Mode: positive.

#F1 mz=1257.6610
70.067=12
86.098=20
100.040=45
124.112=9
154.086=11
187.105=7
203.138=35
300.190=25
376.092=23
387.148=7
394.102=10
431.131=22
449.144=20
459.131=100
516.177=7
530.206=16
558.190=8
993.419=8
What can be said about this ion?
Ion formula probably C62H89N12O16+. Likely class: Peptidomimetics. (p = 0.58). RT 1539 s.
Fragment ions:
  154.086 C8H12NO2+
  124.112 C8H14N+
  100.040 C4H6NO2+
  70.067 C4H8N+
Chance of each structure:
  Cc1c2oc3c(C)ccc(C(=O)NC4C(=O)NC(C(C)C)C(=O)N5CCCC5C(=O)N(C)CC(=O)N(C)C(C(C)C)C(=O)OC4C)c3nc-2c(C(=O)NC2C(=O)NC(C(C)C)C(=O)N3CCCC3C(=O)N(C)CC(=O)N(C)C(C(C)C)C(=O)OC2C)cc1=O as [M+NH4]+ (29%)
  CCC(C)C1NC(=O)C(NC(=O)c2ccc(C)c3oc4c(C)c(=O)c(N)c(C(=O)NC5C(=O)NC(C(C)CC)C(=O)N6CCCC6C(=O)N(C)CC(=O)N(C)C(C(C)C)C(=O)OC5C)c-4nc23)C(C)OC(=O)C(C(C)C)N(C)C(=O)CN(C)C(=O)CN(C)C1=O as [M+H]+ (12%)
  Cc1c2oc3c(C)ccc(C(=O)NC4C(=O)NC(C(C)C)C(O)N5CCCC5C(=O)N(C)CC(=O)N(C)C(C(C)C)C(=O)OC4C)c3nc-2c(C(=O)NC2C(=O)NC(C(C)C)C(=O)N3CCCC3C(=O)N(C)CC(=O)N(C)C(C(C)C)C(=O)OC2C)c(N)c1=O as [M+H]+ (9%)
  Actinomycin F4, CCC(C)C1N=C(O)C(NC(=O)c2c3nc4c(C(=O)NC5C(O)=NC(C(C)CC)C(=O)N6CCCC6C(=O)N(C)CC(=O)N(C)C(C(C)C)C(=O)OC5C)ccc(C)c4oc-3c(C)c(=O)c2N)C(C)OC(=O)C(C(C)C)N(C)C(=O)CN(C)C(=O)CN(C)C1=O as [M+H]+ (3%)
  none of these (47%)

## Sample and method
Organism or sample type: Nocardia sp.
Instrument: 6530A Q-TOF LC/MS
Strain: CC216A
Latitude and longitude as deposited: 26.59 N, 102.03 W
Study: Mexican Actinobacterial Isolates
Keywords: Streptomyces, Nocardia, Natural products
Repository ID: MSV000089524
